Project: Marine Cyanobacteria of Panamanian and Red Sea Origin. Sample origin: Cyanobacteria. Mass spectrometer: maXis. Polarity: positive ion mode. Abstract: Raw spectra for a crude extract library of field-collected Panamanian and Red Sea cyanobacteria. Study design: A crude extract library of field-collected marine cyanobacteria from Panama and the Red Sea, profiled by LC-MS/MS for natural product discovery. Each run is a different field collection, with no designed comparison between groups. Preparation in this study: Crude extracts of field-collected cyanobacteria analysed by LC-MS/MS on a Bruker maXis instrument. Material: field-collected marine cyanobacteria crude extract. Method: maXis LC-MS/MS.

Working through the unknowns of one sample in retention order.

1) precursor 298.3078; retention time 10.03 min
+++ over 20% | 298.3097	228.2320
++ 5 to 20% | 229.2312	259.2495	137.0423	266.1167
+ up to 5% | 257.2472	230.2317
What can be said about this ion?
Tentatively amylamine-C14:0, CCCCCCCCCCCCCC(=O)NCCCCC or a related isomer (C19H39NO, [M+H]+).

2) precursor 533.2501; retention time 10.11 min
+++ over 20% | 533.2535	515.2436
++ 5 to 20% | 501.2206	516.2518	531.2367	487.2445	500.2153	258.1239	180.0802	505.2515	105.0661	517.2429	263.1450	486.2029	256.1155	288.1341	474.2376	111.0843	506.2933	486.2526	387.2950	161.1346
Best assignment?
Reads as siloxane background ion. This scan alone may not settle the call. Estimated probability 0.90.

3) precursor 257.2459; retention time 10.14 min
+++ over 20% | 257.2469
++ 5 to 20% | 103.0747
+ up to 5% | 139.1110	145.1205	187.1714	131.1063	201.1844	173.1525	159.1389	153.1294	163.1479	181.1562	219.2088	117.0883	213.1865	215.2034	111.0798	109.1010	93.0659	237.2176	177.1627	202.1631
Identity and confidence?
Best ion formula, uncertain: C16H33O2+. Likely class: Fatty Acyls. Estimated probability 0.86.
Peak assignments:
103.0747: C5H11O2+
109.1010: C8H13+
111.0798: C7H11O+
131.1063: C7H15O2+
139.1110: C9H15O+
145.1205: C8H17O2+
159.1389: C9H19O2+ loss of C7H14
173.1525: C10H21O2+ loss of C6H12
177.1627: C13H21+ loss of C3H12O2
187.1714: C11H23O2+ loss of C5H10
201.1844: C12H25O2+ loss of C4H8
213.1865: C13H25O2+ loss of C3H8
257.2469: C16H33O2+ (precursor)
Structure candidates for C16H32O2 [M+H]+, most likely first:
Methyl pentadecanoate, CCCCCCCCCCCCCCC(=O)OC, p=0.25
Butyl laurate, CCCCCCCCCCCC(=O)OCCCC, p=0.07
other, p=0.68

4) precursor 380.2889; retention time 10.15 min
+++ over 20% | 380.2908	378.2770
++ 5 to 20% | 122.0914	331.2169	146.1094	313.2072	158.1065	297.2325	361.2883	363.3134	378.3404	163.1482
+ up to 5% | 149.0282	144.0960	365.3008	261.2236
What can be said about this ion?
Best ion formula, uncertain: C24H39NNaO+. This ion alone may not settle the call.

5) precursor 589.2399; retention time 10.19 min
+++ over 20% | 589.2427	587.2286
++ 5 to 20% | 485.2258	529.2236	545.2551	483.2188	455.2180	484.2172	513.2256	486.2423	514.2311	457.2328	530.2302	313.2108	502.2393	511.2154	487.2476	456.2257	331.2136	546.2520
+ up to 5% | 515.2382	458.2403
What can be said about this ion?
Best ion formula, uncertain: C35H33N4O5+.

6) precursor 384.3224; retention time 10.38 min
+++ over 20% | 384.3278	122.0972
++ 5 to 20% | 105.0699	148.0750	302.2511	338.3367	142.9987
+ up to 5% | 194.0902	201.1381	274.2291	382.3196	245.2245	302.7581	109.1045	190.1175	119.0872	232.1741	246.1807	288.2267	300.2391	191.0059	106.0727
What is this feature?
Tentatively the lipid FA 18:2 amide of phenethylamine (C26H41NO, [M+H]+). Estimated probability 0.51.
Peak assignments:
105.0699: C8H9+
119.0872: C9H11+
122.0972: C8H12N+
148.0750: C9H10NO+
245.2245: C18H29+
302.2511: C20H32NO+ loss of C6H10
384.3278: C26H42NO+ (precursor)

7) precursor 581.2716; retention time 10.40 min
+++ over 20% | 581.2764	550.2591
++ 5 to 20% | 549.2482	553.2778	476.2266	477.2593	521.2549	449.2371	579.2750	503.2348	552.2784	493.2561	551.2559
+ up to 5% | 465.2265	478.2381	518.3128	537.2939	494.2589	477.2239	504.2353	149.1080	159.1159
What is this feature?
Best ion formula, uncertain: C31H42NaO9+. Estimated probability 0.57.
Peak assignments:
449.2371: C28H33O5+
503.2348: C29H36NaO6+ loss of C2H6O3
549.2482: C30H38NaO8+ loss of CH4O
551.2559: C30H40NaO8+ loss of CH2O
553.2778: C30H42NaO8+ loss of CO
581.2764: C31H42NaO9+ (precursor)

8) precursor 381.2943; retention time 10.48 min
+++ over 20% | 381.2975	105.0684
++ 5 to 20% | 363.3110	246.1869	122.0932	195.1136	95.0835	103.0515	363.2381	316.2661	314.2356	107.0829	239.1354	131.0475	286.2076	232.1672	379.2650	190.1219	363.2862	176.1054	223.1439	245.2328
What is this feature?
Tentatively the lipid MG 18:0 (C21H42O4, [M+Na]+). This ion alone may not settle the call. Estimated probability 0.60.
Peak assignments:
363.2862: C21H40NaO3+ loss of H2O
381.2975: C21H42NaO4+ (precursor)

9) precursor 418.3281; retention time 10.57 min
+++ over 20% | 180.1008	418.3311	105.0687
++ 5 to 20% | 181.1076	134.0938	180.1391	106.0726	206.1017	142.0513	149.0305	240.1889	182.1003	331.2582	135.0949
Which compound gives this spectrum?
Best ion formula, uncertain: C26H44NO3+. Estimated probability 0.61.
Peak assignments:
105.0687: C8H9+
142.0513: C6H8NO3+
180.1008: C10H14NO2+
180.1391: C11H18NO+
418.3311: C26H44NO3+ (precursor)

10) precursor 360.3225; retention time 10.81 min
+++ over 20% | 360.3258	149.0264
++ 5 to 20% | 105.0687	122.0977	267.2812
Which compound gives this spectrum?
Best ion formula, uncertain: C24H42NO+. This scan alone may not settle the call.

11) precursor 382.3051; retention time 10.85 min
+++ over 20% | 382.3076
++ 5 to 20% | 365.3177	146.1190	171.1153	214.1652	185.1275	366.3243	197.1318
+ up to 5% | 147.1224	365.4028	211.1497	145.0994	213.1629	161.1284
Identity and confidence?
Ion formula C24H41NNaO+; adduct and structure open. This ion alone may not settle the call.

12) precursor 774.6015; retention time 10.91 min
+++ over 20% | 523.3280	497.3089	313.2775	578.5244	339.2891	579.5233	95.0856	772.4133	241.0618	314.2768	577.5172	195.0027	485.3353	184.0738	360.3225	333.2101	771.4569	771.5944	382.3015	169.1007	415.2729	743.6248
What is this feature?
Best ion formula, uncertain: C43H85NO8P+. Estimated probability 0.58.
Peak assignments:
95.0856: C7H11+
241.0618: C11H14O4P+
339.2891: C21H39O3+

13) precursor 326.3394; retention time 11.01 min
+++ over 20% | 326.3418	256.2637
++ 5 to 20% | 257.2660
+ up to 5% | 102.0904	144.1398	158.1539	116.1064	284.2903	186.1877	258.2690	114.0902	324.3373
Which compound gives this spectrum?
Ion C21H44NO+, likely [M+H]+ of C21H43NO; structure open. Likely class: Fatty Acyls. Estimated probability 0.98.
Peak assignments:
102.0904: C5H12NO+
144.1398: C8H18NO+
256.2637: C16H34NO+ loss of C5H10
Structure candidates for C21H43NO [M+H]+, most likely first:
amylamine-C16:0, CCCCCCCCCCCCCCCC(=O)NCCCCC, p=0.16
N-(3-methylbutyl)hexadecanamide, CCCCCCCCCCCCCCCC(=O)NCCC(C)C, p=0.10
CCCCCCCCCCCCCCCC(=O)NCC(C)CC (in silico), p=0.06
other, p=0.68

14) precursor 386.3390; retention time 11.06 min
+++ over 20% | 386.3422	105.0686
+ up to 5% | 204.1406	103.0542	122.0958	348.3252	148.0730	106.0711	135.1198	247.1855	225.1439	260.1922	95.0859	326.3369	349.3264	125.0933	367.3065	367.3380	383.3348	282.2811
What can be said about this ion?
Tentatively the lipid FA 18:1 amide of phenethylamine (C26H43NO, [M+H]+). Estimated probability 0.61.
Peak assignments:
95.0859: C7H11+
103.0542: C8H7+
105.0686: C8H9+
122.0958: C8H12N+
204.1406: C13H18NO+
348.3252: C23H42NO+ loss of C3H2
386.3422: C26H44NO+ (precursor)

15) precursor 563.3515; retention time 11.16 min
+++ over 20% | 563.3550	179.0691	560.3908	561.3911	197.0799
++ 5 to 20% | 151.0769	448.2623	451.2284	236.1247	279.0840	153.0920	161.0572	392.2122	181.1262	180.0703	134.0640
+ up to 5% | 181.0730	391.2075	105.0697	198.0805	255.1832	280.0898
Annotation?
Best ion formula, uncertain: C30H52NaO8+. Estimated probability 0.63.
Peak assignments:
105.0697: C8H9+
151.0769: C9H11O2+
153.0920: C9H13O2+
161.0572: C8H10NaO2+
391.2075: C20H32NaO6+
451.2284: C22H36NaO8+
563.3550: C30H52NaO8+ (precursor)
